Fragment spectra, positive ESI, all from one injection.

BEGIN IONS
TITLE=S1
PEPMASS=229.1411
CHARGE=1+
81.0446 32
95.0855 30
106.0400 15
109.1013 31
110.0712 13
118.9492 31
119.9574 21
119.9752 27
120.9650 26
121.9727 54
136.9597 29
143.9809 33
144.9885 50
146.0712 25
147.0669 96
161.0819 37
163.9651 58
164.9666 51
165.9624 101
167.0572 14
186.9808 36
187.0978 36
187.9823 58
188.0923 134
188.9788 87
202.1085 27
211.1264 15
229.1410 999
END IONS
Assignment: Ion formula probably C10H22NaO4+. Another ion of the same compound would help confirm this. It comes off at 10.7 min.

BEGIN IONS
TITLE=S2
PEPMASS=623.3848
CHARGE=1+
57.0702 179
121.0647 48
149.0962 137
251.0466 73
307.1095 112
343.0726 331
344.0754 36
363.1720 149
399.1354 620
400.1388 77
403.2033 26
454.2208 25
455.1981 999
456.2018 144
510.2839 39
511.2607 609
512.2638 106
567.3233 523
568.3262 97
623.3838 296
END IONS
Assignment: Neutral losses: C4H8 to 567.3233. Fragments with one fitting formula: 149.0962 C10H13O+, 57.0702 C4H9+. It comes off at 10.7 min.

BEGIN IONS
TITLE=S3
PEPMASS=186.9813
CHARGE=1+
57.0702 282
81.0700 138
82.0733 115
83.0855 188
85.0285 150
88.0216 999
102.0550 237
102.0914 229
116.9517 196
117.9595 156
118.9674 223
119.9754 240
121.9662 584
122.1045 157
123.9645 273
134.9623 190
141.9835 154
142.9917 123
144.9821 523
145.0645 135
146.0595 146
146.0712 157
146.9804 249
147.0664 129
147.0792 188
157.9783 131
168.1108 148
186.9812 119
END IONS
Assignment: Reads as inorganic or metal-containing ion. This scan alone may not settle the call. It comes off at 10.7 min.

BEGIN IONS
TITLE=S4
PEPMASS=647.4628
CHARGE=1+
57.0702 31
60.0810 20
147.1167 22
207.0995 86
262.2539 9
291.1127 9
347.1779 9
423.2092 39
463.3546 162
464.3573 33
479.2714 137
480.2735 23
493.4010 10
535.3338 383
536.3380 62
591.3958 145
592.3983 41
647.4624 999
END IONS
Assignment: Fragments with one fitting formula: 147.1167 C11H15+, 60.0810 C3H10N+, 57.0702 C4H9+. It comes off at 10.7 min.

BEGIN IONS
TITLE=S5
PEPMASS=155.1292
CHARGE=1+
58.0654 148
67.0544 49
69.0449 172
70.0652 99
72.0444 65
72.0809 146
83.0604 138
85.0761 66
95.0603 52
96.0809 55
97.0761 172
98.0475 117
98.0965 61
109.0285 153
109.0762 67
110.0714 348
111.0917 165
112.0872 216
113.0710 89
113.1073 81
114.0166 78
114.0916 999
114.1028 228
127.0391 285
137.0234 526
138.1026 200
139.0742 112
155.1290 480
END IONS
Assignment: Neutral losses: NH3 to 138.1026, C2H7N to 110.0714. Fragment formulas: 114.1028 C5H12N3+, 112.0872 C5H10N3+, 110.0714 C5H8N3+. Likely formula C7H14N4 ([M+H]+, ion C7H15N4+). It comes off at 10.7 min.

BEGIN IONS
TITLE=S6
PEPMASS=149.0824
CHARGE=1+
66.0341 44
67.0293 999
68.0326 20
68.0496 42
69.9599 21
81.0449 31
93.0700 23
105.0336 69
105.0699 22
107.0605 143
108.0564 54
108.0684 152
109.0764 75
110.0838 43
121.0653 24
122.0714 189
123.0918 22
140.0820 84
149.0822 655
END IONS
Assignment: Neutral losses: HCN to 122.0714. Likely formula C7H8N4 ([M+H]+, ion C7H9N4+). It comes off at 10.8 min.
Possible structures for C7H8N4 [M+H]+ (probability): (4,6-Dimethylpyrimidin-2-yl)cyanamide, Cc1cc(C)nc(NC#N)n1: 0.18 | (2,6-dimethylpyrimidin-4-yl)cyanamide, Cc1cc(NC#N)nc(C)n1: 0.10 | 5,7-dimethyl-[1,2,4]triazolo[1,5-a]pyrimidine, Cc1cc(C)n2ncnc2n1: 0.06 | none of these: 0.66

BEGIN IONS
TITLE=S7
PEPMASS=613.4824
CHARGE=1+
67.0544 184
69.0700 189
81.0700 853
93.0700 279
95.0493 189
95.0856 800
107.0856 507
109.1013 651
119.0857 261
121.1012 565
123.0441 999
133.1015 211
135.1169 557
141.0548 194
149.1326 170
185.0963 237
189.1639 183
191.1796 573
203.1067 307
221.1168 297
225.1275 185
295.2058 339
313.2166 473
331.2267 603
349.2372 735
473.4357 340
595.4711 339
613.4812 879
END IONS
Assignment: Neutral losses: H2O to 595.4711. Ion formula probably C37H66NaO5+. Another ion of the same compound would help confirm this. It comes off at 10.8 min.

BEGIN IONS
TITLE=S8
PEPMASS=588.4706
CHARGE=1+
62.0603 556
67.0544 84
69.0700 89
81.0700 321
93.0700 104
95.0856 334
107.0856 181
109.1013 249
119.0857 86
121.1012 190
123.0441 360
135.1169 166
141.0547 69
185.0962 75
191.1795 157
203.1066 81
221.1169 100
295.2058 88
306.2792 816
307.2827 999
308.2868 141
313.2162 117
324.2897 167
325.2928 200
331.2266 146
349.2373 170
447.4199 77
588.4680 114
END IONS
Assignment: Fragments with one fitting formula: 123.0441 C7H7O2+, 95.0856 C7H11+, 62.0603 C2H8NO+. It comes off at 10.8 min.

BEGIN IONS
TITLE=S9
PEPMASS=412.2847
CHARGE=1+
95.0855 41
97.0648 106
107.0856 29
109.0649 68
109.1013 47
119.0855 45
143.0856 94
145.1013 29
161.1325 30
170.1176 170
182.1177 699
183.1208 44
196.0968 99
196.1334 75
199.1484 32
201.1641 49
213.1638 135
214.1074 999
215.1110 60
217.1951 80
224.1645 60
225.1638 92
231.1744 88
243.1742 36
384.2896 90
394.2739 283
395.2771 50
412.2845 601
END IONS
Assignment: Neutral losses: H2O to 394.2739. Peaks explained: 394.2739 C26H36NO2+, 182.1177 C10H16NO2+, 170.1176 C9H16NO2+. Ion formula C26H38NO3+; adduct and structure open. It comes off at 10.8 min.

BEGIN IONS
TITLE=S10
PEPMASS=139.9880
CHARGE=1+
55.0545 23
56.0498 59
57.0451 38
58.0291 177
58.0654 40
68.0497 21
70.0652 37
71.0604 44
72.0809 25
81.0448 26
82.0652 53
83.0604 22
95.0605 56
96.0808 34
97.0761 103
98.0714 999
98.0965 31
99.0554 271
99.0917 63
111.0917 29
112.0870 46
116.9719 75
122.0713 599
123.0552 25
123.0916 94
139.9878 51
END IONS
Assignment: Unassigned. It comes off at 10.8 min.

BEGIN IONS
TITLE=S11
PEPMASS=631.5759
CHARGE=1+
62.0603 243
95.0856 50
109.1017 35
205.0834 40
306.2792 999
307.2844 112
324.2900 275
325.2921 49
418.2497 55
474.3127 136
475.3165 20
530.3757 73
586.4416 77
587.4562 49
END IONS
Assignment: Fragments with one fitting formula: 95.0856 C7H11+, 62.0603 C2H8NO+. It comes off at 10.8 min.

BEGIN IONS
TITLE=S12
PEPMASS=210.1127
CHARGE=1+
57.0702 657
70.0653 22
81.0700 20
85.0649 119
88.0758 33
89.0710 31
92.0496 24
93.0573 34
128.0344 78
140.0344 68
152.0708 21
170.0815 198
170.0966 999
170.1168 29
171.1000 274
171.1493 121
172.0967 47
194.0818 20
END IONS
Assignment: Fragment formulas: 170.0815 C8H12NO3+, 57.0702 C4H9+. Ion formula probably C11H16NO3+. It comes off at 10.8 min.

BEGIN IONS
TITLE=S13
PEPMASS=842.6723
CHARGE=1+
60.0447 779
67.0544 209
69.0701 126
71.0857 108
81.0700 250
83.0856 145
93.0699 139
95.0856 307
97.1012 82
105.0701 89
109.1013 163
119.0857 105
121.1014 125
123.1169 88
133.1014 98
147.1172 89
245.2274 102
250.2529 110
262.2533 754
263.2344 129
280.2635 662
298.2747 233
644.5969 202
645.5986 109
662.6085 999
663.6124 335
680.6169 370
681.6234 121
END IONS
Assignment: Neutral losses: C6H12O6 to 662.6085. Likely the lipid HexCer 42:2;O4 (C48H91NO10, [M+H]+). It comes off at 10.8 min.

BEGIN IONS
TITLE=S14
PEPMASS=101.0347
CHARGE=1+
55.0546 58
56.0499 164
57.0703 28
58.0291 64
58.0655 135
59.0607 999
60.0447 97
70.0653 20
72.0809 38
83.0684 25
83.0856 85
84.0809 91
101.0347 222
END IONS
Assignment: Likely formula C3H4N2O2 ([M+H]+, ion C3H5N2O2+). Much of the strong signal is not assigned to this ion. It comes off at 10.9 min.

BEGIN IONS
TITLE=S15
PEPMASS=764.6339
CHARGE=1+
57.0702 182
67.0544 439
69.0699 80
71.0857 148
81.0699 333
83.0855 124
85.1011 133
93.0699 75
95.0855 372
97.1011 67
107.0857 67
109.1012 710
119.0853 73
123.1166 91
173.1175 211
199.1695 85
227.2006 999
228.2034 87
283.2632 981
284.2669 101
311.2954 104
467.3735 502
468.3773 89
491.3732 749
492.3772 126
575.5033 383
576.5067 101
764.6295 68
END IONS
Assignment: Fragments with one fitting formula: 109.1012 C8H13+, 95.0855 C7H11+, 67.0544 C5H7+. It comes off at 10.9 min.

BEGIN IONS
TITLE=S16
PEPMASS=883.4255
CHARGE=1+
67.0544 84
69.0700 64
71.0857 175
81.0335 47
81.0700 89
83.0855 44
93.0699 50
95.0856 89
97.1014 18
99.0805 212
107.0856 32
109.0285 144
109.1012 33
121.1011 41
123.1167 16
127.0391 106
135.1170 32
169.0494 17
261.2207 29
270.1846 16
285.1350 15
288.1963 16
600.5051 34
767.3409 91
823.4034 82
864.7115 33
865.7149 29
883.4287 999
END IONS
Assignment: Neutral losses: C2H4O2 to 823.4034. Fragments with one fitting formula: 109.0285 C6H5O2+, 99.0805 C6H11O+, 71.0857 C5H11+. It comes off at 10.9 min.

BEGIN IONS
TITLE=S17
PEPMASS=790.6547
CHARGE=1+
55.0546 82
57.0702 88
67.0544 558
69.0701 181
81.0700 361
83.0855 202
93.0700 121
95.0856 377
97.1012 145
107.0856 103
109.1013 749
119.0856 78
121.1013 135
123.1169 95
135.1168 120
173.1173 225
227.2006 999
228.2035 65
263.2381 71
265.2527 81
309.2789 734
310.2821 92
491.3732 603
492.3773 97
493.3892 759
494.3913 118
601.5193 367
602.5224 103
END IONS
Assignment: Ion formula probably C48H88NO7+. It comes off at 10.9 min.

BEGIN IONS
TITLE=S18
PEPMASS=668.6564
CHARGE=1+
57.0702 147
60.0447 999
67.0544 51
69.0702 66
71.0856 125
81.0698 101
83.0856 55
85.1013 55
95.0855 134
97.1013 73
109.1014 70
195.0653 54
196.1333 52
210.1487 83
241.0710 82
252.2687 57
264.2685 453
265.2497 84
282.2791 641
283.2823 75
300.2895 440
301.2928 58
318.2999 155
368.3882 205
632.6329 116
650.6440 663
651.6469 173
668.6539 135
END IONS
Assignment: Likely the lipid Cer 42:0;O3 (C42H85NO4, [M+H]+). It comes off at 10.9 min.

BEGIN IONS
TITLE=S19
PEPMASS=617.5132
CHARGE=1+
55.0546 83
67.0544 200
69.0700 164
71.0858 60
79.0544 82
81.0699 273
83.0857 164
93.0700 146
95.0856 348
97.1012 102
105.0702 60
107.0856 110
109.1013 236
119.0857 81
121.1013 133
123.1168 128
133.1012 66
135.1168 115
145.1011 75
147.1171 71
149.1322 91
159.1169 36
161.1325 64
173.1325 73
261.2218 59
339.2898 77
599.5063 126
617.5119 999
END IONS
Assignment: Assigned ions: 109.1013 C8H13+, 95.0856 C7H11+, 81.0699 C6H9+, 67.0544 C5H7+. Ion formula probably C39H69O5+. It comes off at 10.9 min.

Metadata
Organism or sample type: Alternaria
MS platform: Q Exactive
Run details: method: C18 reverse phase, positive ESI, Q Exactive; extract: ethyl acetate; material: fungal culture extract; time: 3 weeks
Project: Chemical and Genetic Fungal Diversity
MassIVE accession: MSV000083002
